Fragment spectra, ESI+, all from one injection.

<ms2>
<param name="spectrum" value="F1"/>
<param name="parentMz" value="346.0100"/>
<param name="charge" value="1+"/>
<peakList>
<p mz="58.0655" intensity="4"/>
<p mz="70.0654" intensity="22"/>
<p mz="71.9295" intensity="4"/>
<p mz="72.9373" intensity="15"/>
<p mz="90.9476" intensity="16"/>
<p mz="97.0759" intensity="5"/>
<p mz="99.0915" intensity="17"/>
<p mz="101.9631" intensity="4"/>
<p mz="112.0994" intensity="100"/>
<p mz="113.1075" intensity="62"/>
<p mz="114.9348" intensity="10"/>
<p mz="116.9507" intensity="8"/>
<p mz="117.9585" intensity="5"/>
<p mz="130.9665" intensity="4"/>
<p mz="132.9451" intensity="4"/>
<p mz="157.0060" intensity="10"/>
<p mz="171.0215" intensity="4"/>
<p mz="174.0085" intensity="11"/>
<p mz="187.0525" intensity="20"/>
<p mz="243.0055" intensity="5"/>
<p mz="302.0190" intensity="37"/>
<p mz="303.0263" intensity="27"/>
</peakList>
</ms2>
Probably not a sample metabolite as such: iron adduct ion, FeC10H14N2O8+. RT 0.5 min.

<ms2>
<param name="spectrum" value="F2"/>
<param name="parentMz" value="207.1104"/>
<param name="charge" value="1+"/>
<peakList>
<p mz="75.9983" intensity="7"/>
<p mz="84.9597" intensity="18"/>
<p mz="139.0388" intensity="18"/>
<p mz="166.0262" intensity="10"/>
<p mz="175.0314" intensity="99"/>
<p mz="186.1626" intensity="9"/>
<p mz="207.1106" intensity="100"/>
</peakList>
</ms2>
Ion formula C9H16N2NaO2+; adduct and structure open. Another ion of the same compound would help confirm this. RT 0.7 min.

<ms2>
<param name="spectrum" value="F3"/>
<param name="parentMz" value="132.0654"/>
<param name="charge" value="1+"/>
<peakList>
<p mz="56.0499" intensity="16" label="C3H6N+ loss of C2H4O3"/>
<p mz="60.0448" intensity="6" label="C2H6NO+ loss of C3H4O2"/>
<p mz="69.0701" intensity="3"/>
<p mz="74.0602" intensity="42" label="C3H8NO+ loss of C2H2O2"/>
<p mz="86.0601" intensity="15" label="C4H8NO+ loss of CH2O2"/>
<p mz="86.0964" intensity="100"/>
<p mz="87.0264" intensity="3"/>
<p mz="87.0997" intensity="3"/>
<p mz="88.0393" intensity="3"/>
<p mz="90.0549" intensity="29" label="C3H8NO2+ loss of C2H2O"/>
<p mz="102.0549" intensity="11" label="C4H8NO2+ loss of CH2O"/>
<p mz="132.0655" intensity="13" label="C5H10NO3+ (precursor)"/>
</peakList>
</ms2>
Likely formula C5H9NO3 ([M+H]+, ion C5H10NO3+). Likely class: Carboxylic acids and derivatives. RT 0.4 min.
Chance of each structure for C5H9NO3 [M+H]+: N-acetylalanine, CC(=O)NC(C)C(=O)O 25% | other 75%

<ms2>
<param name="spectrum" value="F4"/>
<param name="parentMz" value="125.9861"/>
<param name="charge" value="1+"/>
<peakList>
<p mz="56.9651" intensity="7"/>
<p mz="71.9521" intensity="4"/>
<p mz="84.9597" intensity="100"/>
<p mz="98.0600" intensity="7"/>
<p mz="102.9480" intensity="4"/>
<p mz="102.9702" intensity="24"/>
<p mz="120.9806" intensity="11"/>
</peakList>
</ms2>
Probably not a sample metabolite as such: calcium adduct ion, CaC3H4NO2+. RT 0.8 min.

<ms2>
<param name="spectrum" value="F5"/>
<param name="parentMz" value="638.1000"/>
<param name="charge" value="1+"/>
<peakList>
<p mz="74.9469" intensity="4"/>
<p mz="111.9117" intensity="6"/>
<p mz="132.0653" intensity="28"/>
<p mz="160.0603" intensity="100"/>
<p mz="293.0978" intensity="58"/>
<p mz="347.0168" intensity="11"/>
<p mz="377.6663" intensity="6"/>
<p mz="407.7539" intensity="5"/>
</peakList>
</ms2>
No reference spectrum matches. No confident formula. By mass alone: 160.0603 C6H10NO4+, 132.0653 C5H10NO3+. RT 0.5 min.

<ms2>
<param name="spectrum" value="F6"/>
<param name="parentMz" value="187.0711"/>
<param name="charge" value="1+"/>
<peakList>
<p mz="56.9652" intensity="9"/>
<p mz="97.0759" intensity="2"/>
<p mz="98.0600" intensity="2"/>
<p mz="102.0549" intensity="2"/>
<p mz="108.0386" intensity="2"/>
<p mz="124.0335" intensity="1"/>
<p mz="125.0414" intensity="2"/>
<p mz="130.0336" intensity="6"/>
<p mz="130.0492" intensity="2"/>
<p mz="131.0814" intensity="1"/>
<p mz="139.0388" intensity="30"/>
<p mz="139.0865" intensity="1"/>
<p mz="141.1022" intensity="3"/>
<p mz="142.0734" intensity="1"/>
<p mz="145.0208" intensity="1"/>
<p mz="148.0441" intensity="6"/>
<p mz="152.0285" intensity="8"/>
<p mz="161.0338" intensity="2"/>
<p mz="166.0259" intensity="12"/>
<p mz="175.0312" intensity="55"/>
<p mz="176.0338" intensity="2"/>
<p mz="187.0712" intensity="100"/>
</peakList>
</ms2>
Ion formula probably C7H11N2O4+. Another ion of the same compound would help confirm this. RT 0.5 min.

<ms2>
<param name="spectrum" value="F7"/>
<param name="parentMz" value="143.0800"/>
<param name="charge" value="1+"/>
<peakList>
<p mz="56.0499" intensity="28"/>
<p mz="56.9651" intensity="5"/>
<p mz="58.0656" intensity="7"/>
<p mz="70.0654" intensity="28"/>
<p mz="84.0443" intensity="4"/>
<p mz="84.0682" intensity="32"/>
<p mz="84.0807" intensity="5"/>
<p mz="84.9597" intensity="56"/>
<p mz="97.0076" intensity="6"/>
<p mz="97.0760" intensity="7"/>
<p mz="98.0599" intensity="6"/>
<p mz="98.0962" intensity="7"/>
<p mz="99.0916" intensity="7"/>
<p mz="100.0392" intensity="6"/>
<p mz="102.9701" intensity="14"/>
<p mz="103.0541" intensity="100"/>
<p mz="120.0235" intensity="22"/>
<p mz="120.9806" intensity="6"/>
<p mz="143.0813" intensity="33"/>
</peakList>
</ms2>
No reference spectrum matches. No confident formula. By mass alone: 100.0392 C4H6NO2+, 99.0916 C5H11N2+, 98.0599 C5H8NO+, 97.0760 C5H9N2+, 84.0807 C5H10N+, 70.0654 C4H8N+, 58.0656 C3H8N+, 56.0499 C3H6N+. Often a marker: 70.0654 (proline immonium); isomers are possible. RT 0.5 min.

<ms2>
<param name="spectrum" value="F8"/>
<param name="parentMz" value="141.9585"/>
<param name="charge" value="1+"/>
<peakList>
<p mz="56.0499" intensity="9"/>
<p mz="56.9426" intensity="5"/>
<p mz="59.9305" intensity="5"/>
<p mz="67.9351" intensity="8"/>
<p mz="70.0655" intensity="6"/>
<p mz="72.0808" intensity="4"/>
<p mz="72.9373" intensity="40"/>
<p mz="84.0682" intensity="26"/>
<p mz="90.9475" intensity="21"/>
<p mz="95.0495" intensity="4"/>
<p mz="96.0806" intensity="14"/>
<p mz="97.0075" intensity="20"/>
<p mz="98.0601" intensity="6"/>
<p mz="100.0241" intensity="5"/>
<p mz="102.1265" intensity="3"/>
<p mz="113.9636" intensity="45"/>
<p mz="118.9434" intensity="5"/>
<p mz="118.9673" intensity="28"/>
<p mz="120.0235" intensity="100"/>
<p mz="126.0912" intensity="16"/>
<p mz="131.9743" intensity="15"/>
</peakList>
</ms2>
Reads as inorganic or metal-containing ion. RT 0.6 min.

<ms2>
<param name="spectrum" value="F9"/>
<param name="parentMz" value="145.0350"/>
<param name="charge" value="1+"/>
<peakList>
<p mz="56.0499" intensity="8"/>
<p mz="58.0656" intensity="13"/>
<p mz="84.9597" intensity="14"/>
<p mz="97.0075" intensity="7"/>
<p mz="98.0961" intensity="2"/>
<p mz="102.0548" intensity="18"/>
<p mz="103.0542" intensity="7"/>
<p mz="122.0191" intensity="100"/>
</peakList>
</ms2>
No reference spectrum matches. No confident formula. RT 0.6 min.

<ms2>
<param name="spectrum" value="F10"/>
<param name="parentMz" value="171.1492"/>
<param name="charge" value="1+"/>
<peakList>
<p mz="70.0655" intensity="4" label="C4H8N+ loss of C5H11NO"/>
<p mz="72.0445" intensity="62" label="C3H6NO+ loss of C6H13N"/>
<p mz="72.9374" intensity="4"/>
<p mz="83.0855" intensity="18" label="C6H11+ loss of C3H8N2O"/>
<p mz="88.9526" intensity="4"/>
<p mz="89.0708" intensity="81" label="C3H9N2O+ loss of C6H10"/>
<p mz="96.0680" intensity="9"/>
<p mz="97.0763" intensity="5" label="C5H9N2+ loss of C4H10O"/>
<p mz="107.9501" intensity="6"/>
<p mz="109.0758" intensity="10" label="C6H9N2+ loss of C3H10O"/>
<p mz="120.0239" intensity="6"/>
<p mz="124.0869" intensity="8"/>
<p mz="124.8630" intensity="4"/>
<p mz="125.9609" intensity="4"/>
<p mz="126.1028" intensity="4"/>
<p mz="130.9661" intensity="27"/>
<p mz="143.0818" intensity="8"/>
<p mz="144.0805" intensity="4"/>
<p mz="148.9767" intensity="53"/>
<p mz="154.9083" intensity="4"/>
<p mz="171.1490" intensity="100" label="C9H19N2O+ (precursor)"/>
</peakList>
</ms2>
Tentatively 3-Cyclohexyl-1,1-dimethylurea, CN(C)C(=O)NC1CCCCC1 (C9H18N2O, [M+H]+). RT 0.7 min.
Chance of each structure for C9H18N2O [M+H]+: 3-Cyclohexyl-1,1-dimethylurea, CN(C)C(=O)NC1CCCCC1 57% | other 43%

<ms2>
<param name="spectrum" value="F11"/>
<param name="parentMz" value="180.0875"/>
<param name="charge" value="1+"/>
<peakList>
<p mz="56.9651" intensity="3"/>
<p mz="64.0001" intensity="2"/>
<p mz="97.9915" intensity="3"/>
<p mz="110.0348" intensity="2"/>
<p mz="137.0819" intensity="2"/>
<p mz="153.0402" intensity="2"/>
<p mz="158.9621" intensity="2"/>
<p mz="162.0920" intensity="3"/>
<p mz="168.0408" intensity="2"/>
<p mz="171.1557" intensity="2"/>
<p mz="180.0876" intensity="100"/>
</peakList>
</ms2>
Ion formula C7H10N5O+; adduct and structure open. A better scan would help confirm this. RT 0.6 min.

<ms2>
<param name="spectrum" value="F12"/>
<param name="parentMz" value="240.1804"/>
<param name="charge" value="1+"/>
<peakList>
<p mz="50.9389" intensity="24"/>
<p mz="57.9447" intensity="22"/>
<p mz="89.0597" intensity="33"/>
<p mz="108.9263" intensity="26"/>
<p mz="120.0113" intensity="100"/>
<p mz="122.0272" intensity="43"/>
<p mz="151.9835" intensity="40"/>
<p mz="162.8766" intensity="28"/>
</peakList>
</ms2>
Ion formula C10H26NO5+; adduct and structure open. A better scan would help confirm this. RT 0.5 min.

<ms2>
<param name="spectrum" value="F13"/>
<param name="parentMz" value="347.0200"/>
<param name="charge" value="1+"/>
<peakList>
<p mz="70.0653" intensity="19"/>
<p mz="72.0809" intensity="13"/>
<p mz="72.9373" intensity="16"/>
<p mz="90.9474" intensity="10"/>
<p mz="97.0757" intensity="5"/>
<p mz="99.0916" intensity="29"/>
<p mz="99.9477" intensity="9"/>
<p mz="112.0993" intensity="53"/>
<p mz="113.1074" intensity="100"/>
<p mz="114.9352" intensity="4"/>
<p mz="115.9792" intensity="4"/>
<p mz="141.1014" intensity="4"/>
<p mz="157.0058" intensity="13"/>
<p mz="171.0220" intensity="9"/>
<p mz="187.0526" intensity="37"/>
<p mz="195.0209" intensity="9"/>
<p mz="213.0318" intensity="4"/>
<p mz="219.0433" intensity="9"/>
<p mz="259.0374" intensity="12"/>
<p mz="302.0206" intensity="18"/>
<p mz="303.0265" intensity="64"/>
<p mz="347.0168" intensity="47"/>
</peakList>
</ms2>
Probably not a sample metabolite as such: iron adduct ion, FeC13H13N3O5+. RT 0.5 min.

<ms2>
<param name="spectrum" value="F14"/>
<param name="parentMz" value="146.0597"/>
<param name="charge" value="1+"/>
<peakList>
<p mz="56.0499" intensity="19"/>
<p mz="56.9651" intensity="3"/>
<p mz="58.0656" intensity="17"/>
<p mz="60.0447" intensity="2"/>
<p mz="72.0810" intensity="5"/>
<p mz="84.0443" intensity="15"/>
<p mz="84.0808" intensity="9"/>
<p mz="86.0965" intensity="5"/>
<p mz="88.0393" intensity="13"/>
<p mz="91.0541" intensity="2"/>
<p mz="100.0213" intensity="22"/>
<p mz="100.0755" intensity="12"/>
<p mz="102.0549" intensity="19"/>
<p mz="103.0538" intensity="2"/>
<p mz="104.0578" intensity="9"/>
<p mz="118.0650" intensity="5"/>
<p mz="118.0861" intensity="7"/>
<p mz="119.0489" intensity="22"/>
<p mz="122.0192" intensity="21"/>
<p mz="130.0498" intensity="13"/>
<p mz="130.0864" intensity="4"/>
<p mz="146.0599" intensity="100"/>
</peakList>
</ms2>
Ion formula probably C9H8NO+. RT 0.5 min.

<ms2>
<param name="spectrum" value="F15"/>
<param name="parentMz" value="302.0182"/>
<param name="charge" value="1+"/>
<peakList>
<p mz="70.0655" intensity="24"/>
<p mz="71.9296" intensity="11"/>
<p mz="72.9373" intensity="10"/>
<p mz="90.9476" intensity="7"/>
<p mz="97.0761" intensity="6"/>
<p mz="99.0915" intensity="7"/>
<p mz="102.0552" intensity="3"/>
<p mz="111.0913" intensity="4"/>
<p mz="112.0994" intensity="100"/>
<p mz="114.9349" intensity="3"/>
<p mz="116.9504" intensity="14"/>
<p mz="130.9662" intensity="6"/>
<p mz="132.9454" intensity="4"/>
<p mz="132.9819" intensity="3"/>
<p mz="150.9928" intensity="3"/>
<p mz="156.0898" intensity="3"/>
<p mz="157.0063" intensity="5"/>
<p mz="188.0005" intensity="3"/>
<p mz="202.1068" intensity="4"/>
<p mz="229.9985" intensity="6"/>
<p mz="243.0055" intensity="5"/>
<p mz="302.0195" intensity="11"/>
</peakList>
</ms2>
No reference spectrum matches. Tentative formulas, best first: C11H13ClN3OS2+ (score 0.49, explains 53%). By mass alone: 99.0915 C5H11N2+, 97.0761 C5H9N2+, 70.0655 C4H8N+. Often a marker: 70.0655 (proline immonium); isomers are possible. RT 0.5 min.

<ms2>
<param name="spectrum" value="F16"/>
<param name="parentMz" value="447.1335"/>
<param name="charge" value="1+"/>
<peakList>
<p mz="120.9390" intensity="8"/>
<p mz="192.0332" intensity="12"/>
<p mz="261.0551" intensity="100" label="C17H9O3+ loss of C11H10N2O"/>
<p mz="279.0646" intensity="18" label="C17H11O4+ loss of C11H8N2"/>
<p mz="345.7264" intensity="9"/>
<p mz="384.0145" intensity="9"/>
</peakList>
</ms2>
Ion formula probably C28H19N2O4+. A better scan would help confirm this. RT 0.9 min.

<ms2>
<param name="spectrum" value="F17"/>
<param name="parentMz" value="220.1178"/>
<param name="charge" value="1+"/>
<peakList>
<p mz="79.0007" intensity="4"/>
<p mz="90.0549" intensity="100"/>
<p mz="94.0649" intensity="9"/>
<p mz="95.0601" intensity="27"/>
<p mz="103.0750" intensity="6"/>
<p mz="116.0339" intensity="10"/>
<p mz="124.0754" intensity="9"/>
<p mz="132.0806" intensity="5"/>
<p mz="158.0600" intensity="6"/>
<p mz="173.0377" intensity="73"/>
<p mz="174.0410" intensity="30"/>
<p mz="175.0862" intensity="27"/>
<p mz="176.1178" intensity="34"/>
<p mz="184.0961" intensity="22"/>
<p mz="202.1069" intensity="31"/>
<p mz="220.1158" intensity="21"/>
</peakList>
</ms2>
[M+H]+ of C9H17NO5, probably pantothenic acid, CC(C)(CO)C(O)C(=O)NCCC(=O)O. RT 0.6 min.

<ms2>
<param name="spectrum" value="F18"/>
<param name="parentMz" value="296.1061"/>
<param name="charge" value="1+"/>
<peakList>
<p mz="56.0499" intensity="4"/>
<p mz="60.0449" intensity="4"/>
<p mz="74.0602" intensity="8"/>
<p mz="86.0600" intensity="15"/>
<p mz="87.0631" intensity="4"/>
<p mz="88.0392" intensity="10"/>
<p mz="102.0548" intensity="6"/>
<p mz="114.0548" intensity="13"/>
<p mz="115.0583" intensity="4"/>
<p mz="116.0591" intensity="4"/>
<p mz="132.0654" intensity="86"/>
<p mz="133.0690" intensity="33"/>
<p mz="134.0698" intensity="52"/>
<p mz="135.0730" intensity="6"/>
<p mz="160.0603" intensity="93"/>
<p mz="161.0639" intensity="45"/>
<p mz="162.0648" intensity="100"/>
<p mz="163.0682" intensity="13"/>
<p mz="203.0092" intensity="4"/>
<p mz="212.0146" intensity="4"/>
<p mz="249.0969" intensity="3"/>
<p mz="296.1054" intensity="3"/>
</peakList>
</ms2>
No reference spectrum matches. No confident formula. By mass alone: 132.0654 C5H10NO3+, 114.0548 C5H8NO2+, 102.0548 C4H8NO2+, 88.0392 C3H6NO2+, 86.0600 C4H8NO+, 74.0602 C3H8NO+. RT 0.5 min.

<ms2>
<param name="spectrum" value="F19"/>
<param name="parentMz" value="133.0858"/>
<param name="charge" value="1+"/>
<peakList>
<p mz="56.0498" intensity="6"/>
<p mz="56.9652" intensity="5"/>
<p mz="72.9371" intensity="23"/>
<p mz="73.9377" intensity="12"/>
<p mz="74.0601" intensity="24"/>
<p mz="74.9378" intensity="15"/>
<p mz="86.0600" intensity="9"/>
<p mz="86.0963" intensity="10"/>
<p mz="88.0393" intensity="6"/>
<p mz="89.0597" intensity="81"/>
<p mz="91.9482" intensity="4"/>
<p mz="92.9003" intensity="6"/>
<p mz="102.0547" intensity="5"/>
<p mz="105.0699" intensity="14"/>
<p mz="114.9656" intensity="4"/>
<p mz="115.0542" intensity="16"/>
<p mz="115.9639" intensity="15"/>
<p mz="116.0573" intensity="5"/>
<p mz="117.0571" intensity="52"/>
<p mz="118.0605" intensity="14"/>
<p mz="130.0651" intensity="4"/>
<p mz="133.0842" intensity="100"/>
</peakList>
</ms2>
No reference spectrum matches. No confident formula. By mass alone: 102.0547 C4H8NO2+, 89.0597 C4H9O2+, 88.0393 C3H6NO2+, 86.0600 C4H8NO+, 74.0601 C3H8NO+, 56.0498 C3H6N+. Often a marker: 89.0597 (polyethylene glycol unit); isomers are possible. RT 0.9 min.

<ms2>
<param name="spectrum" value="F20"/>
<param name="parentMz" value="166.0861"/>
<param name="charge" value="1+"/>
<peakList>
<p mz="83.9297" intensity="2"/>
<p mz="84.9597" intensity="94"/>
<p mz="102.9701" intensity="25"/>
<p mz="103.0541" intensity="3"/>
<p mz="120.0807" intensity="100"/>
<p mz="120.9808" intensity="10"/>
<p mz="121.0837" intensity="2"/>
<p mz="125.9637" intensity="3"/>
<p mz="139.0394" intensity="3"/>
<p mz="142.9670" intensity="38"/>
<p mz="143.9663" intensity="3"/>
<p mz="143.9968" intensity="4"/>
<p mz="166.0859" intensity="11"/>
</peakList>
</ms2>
[M+H]+ of C9H11NO2, probably Phenylalanine, NC(Cc1ccccc1)C(=O)O. Some main peaks are unassigned, so the spectrum may be mixed. RT 0.8 min.

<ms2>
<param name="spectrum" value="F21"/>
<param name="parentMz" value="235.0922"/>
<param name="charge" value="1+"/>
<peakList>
<p mz="56.0499" intensity="25" label="C3H6N+ loss of C5H9NO6"/>
<p mz="86.0600" intensity="3"/>
<p mz="88.0393" intensity="4" label="C3H6NO2+ loss of C5H9NO4"/>
<p mz="102.0549" intensity="100" label="C4H8NO2+ (*CCNCC(=O)O)"/>
<p mz="114.0550" intensity="3"/>
<p mz="132.0654" intensity="29" label="C5H10NO3+ loss of C3H5NO3"/>
<p mz="143.0815" intensity="3"/>
<p mz="160.0604" intensity="30" label="C6H10NO4+ (*CCN(CC(=O)O)CC(=O)O)"/>
<p mz="189.0867" intensity="19" label="C7H13N2O4+ loss of CH2O2"/>
<p mz="217.0818" intensity="12" label="C8H13N2O5+ loss of H2O"/>
<p mz="235.0920" intensity="22" label="C8H15N2O6+ (precursor)"/>
</peakList>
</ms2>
[M+H]+ of C8H14N2O6, probably Ethylenediaminetriacetic acid, O=C(O)CNCCN(CC(=O)O)CC(=O)O. Likely class: Carboxylic acids and derivatives. RT 0.9 min.
Chance of each structure for C8H14N2O6 [M+H]+: Ethylenediaminetriacetic acid, O=C(O)CNCCN(CC(=O)O)CC(=O)O 71% | other 29%

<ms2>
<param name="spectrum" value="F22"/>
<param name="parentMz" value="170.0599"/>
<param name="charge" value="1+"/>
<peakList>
<p mz="55.9348" intensity="1"/>
<p mz="70.9580" intensity="1"/>
<p mz="72.0445" intensity="1"/>
<p mz="72.9372" intensity="1"/>
<p mz="88.9681" intensity="1"/>
<p mz="89.0707" intensity="2"/>
<p mz="92.0498" intensity="1"/>
<p mz="96.0678" intensity="2"/>
<p mz="109.0761" intensity="3"/>
<p mz="115.0541" intensity="11" label="C9H7+ loss of C2HNO"/>
<p mz="116.0572" intensity="1"/>
<p mz="124.0865" intensity="1"/>
<p mz="126.1025" intensity="1"/>
<p mz="128.9507" intensity="6"/>
<p mz="142.0650" intensity="19" label="C10H8N+ loss of CO"/>
<p mz="143.0688" intensity="1"/>
<p mz="146.9613" intensity="5"/>
<p mz="160.0755" intensity="1"/>
<p mz="170.0598" intensity="100" label="C11H8NO+ (precursor)"/>
</peakList>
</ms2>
Tentatively Indoleacrylic acid, O=C(O)C=Cc1c[nH]c2ccccc12 (C11H9NO2, [M+H-H2O]+). RT 0.9 min.
Chance of each structure for C11H9NO2 [M+H-H2O]+: Indoleacrylic acid, O=C(O)C=Cc1c[nH]c2ccccc12 59% | 3-amino-2-naphthoic acid, Nc1cc2ccccc2cc1C(=O)O 8% | other 33%

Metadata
Source: Homo sapiens
Mass spectrometer: Q Exactive
Study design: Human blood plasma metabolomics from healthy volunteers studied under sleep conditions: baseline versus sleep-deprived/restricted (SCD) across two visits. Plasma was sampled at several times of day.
This injection: time: Visit2; extract: methanol-water (4:1); sampling clock time: 23:15; material: blood plasma; clinical group: sleep deprivation; method: C18 positive mode Q Exactive
Project: ONR Primary - Human-Plasma
